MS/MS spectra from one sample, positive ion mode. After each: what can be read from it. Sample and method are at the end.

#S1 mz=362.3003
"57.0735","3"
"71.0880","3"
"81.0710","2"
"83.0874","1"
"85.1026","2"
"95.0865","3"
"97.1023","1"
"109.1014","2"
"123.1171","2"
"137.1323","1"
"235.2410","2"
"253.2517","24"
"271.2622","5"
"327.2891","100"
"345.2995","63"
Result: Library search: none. Ranked ion formulas (unconfirmed): C18H40N3O4+ 0.49. Elutes at 184 s.

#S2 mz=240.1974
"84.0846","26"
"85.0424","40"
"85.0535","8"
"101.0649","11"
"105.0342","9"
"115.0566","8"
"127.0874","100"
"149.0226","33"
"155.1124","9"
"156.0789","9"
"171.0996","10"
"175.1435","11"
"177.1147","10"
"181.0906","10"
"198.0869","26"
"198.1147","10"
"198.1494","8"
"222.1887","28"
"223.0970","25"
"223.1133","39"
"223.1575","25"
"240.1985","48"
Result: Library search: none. No confident formula. Elutes at 186 s.

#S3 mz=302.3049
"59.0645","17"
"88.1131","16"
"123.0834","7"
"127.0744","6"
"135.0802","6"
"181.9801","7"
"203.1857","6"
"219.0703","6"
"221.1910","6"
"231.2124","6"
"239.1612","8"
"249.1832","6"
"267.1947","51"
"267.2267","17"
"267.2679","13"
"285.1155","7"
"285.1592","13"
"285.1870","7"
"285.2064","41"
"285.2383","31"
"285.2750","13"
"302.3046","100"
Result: Ion formula probably C18H40NO2+. Elutes at 192 s.

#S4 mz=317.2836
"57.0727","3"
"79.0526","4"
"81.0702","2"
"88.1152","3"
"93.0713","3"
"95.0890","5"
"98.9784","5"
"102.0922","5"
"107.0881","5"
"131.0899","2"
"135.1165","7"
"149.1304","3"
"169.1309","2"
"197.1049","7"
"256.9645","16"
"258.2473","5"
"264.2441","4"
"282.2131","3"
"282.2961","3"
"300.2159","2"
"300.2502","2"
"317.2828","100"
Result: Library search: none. No confident formula. Fragments with one fitting formula: 135.1165 C10H15+, 102.0922 C5H12NO+, 81.0702 C6H9+. Elutes at 192 s.

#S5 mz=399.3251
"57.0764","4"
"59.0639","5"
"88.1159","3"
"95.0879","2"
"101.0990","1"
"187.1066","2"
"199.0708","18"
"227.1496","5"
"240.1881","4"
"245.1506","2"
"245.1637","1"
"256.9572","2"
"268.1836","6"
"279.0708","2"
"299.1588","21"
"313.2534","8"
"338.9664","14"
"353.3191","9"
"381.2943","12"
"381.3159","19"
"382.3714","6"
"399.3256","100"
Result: Ion formula probably C27H43O2+. Elutes at 193 s.

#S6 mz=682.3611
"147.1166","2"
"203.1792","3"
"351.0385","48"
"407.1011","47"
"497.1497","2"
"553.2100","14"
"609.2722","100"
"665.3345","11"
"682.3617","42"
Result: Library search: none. Ranked ion formulas (unconfirmed): C44H48N3O4+ 0.16. Losses from the precursor: NH3 to 665.3345. Elutes at 193 s.

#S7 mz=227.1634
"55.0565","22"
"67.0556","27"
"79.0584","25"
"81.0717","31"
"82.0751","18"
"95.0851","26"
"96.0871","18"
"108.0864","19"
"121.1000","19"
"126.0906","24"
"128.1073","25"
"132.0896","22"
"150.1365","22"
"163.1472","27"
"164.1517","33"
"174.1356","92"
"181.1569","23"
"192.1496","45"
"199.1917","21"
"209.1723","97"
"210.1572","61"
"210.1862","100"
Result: The ion is C13H23O3+. This ion alone may not settle the call. Elutes at 195 s.

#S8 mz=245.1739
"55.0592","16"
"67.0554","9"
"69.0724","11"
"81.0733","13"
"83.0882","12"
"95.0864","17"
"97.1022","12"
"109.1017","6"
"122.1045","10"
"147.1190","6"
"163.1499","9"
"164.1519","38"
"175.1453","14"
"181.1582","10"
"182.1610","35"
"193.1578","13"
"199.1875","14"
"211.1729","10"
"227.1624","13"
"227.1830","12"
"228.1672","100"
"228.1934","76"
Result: C13H25O4+; most likely C13H24O4 as [M+H]+. No structure assigned. Some main peaks are unassigned, so the spectrum may be mixed. Elutes at 195 s.

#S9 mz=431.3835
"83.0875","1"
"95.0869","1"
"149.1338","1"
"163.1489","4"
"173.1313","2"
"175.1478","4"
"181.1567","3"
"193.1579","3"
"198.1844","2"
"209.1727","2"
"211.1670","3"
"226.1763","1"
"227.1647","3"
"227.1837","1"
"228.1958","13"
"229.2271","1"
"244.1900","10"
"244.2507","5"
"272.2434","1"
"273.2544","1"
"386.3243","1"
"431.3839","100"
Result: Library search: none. Ranked ion formulas (unconfirmed): C24H51N2O4+ 0.17. Losses from the precursor: C2H7N to 386.3243. Fragments with one fitting formula: 163.1489 C12H19+. Elutes at 196 s.

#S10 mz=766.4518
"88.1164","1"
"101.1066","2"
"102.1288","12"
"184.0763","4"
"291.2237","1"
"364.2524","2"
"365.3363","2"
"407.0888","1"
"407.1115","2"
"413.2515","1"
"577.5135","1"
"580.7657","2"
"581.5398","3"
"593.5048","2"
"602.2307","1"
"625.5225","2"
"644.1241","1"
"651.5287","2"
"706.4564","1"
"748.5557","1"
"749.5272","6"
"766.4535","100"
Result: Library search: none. No confident formula. Fragments with one fitting formula: 102.1288 C6H16N+, 101.1066 C5H13N2+. Elutes at 201 s.

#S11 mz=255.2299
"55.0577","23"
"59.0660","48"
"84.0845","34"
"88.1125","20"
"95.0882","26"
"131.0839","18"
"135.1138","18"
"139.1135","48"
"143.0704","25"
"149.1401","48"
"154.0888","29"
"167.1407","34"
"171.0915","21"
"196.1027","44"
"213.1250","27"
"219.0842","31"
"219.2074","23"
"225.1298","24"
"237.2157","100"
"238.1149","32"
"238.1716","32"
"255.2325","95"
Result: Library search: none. No confident formula. Elutes at 205 s.

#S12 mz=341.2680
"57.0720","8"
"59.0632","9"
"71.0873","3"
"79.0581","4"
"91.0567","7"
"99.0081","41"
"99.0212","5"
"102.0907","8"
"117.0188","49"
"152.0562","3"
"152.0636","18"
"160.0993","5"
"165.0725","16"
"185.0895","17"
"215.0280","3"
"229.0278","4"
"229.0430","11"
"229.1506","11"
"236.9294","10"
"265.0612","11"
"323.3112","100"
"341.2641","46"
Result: Ion formula probably C20H37O4+. A better scan would help confirm this. Elutes at 205 s.

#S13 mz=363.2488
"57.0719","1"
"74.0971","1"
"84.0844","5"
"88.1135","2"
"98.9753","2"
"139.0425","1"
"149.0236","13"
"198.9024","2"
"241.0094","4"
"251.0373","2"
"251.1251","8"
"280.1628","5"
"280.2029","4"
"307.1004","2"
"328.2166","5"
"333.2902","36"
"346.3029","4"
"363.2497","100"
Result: Ion formula probably C20H36NaO4+. This ion alone may not settle the call. Elutes at 205 s.

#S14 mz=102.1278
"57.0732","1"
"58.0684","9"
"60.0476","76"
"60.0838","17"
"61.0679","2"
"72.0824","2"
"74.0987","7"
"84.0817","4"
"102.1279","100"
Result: Ion formula probably C6H16N+. Elutes at 207 s.

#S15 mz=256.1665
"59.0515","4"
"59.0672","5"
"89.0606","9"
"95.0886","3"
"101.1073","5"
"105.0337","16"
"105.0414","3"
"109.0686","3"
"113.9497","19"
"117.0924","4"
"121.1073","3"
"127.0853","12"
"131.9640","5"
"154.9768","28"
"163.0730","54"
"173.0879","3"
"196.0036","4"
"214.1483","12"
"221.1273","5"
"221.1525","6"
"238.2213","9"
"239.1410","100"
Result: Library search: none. No confident formula. Losses from the precursor: NH3 to 239.1410. Fragments with one fitting formula: 101.1073 C5H13N2+, 89.0606 C4H9O2+. Elutes at 207 s.

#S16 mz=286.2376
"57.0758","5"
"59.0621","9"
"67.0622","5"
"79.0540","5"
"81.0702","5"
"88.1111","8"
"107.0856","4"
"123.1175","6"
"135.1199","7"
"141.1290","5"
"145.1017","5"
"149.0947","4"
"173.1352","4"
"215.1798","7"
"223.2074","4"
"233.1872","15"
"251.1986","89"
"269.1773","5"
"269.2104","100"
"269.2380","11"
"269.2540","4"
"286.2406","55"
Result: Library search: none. Ranked ion formulas (unconfirmed): C16H32NO3+ 0.92. If right, neutral C16H31NO3, [M+H]+. If C16H32NO3+: fragments: 269.2104 C16H29O3+, 251.1986 C16H27O2+, 215.1798 C16H23+, 149.0947 C10H13O+, 145.1017 C11H13+, 123.1175 C9H15+, 107.0856 C8H11+, 88.1111 C5H14N+, 81.0702 C6H9+, 79.0540 C6H7+. Losses from the precursor: NH3 to 269.2104. Elutes at 208 s.

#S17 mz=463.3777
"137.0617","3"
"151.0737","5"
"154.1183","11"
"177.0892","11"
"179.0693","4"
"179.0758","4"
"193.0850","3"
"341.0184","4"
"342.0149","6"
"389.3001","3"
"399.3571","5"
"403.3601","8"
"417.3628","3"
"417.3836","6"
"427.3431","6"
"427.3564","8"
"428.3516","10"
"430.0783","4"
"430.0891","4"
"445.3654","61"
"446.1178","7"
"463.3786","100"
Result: C29H51O4+; most likely C29H50O4 as [M+H]+. No structure assigned. Elutes at 208 s.
Peak assignments: m/z 179.0693 C10H11O3+ | m/z 193.0850 C11H13O3+ | m/z 427.3564 C29H47O2+ | m/z 445.3654 C29H49O3+ | m/z 463.3786 C29H51O4+ (precursor)
Possible structures for C29H50O4 [M+H]+ (probability): 0.23 Alpha-Tocospiro A, CC(=O)C1(O)C(C)=C(C)C(=O)C12CCC(C)(CCCC(C)CCCC(C)CCCC(C)C)O2 | 0.05 CC(=O)C12OC(C)(CCCC(C)CCCC(C)CCCC(C)C)CCC1(O)C(=O)C(C)=C2C | 0.04 CC1=C2CCC(C)(CCCC(C)CCCC(C)CCCC(C)C)OC23OC3(C)C(C)(O)C1=O | 0.68 none of these

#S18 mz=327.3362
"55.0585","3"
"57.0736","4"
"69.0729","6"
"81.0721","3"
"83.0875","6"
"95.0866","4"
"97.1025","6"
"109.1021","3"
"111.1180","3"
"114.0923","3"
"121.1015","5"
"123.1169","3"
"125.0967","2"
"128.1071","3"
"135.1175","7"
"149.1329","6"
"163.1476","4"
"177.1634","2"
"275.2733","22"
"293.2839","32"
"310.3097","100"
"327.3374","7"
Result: C20H43N2O+; most likely C20H42N2O as [M+H]+. No structure assigned. Elutes at 211 s.
Peak assignments: m/z 121.1015 C9H13+ | m/z 135.1175 C10H15+ | m/z 149.1329 C11H17+ | m/z 310.3097 C20H40NO+ | m/z 327.3374 C20H43N2O+ (precursor)

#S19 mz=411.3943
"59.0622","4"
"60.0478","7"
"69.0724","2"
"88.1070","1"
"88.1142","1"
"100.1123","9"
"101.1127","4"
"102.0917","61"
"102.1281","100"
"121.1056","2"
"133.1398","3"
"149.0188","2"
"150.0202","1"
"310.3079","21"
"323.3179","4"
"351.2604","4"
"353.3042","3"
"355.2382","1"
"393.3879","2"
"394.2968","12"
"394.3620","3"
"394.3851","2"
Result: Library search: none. Ranked ion formulas (unconfirmed): C25H51N2O2+ 0.65. If right, neutral C25H50N2O2, [M+H]+. If C25H51N2O2+: fragment formulas: 310.3079 C20H40NO+, 102.1281 C6H16N+, 102.0917 C5H12NO+, 100.1123 C6H14N+. Elutes at 213 s.

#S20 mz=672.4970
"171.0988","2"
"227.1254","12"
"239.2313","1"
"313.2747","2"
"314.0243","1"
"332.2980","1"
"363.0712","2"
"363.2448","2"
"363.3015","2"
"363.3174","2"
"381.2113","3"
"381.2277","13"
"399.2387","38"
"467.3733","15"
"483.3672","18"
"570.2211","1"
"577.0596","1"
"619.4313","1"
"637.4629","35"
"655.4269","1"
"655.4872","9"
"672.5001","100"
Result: Ion formula probably C37H70NO9+. Elutes at 214 s.
Peak assignments: m/z 313.2747 C19H37O3+ | m/z 363.3015 C27H39+ | m/z 381.2113 C17H33O9+ | m/z 399.2387 C21H35O7+ | m/z 467.3733 C28H51O5+ | m/z 483.3672 C28H51O6+ | m/z 637.4629 C37H65O8+ | m/z 672.5001 C37H70NO9+ (precursor)

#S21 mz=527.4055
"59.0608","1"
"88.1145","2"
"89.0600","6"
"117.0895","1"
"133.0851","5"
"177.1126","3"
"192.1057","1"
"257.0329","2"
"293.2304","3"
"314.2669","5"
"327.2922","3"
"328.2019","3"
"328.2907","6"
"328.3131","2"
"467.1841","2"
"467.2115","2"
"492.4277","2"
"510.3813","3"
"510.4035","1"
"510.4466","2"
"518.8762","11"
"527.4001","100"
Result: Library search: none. No confident formula. Losses from the precursor: NH3 to 510.3813. Fragments with one fitting formula: 89.0600 C4H9O2+. Elutes at 224 s.

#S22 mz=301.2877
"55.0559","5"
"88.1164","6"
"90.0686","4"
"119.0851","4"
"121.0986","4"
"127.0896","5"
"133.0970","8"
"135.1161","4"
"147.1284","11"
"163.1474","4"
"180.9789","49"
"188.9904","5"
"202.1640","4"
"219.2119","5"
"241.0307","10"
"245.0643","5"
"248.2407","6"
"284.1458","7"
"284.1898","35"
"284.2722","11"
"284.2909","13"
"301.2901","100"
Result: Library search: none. No confident formula. Fragments with one fitting formula: 163.1474 C12H19+, 135.1161 C10H15+, 119.0851 C9H11+. Elutes at 227 s.

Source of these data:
Species: Homo sapiens
Run details: material: cultured cells; genotype: ACADM knockdown (shACADM6); strain: GSC 8-11
Project: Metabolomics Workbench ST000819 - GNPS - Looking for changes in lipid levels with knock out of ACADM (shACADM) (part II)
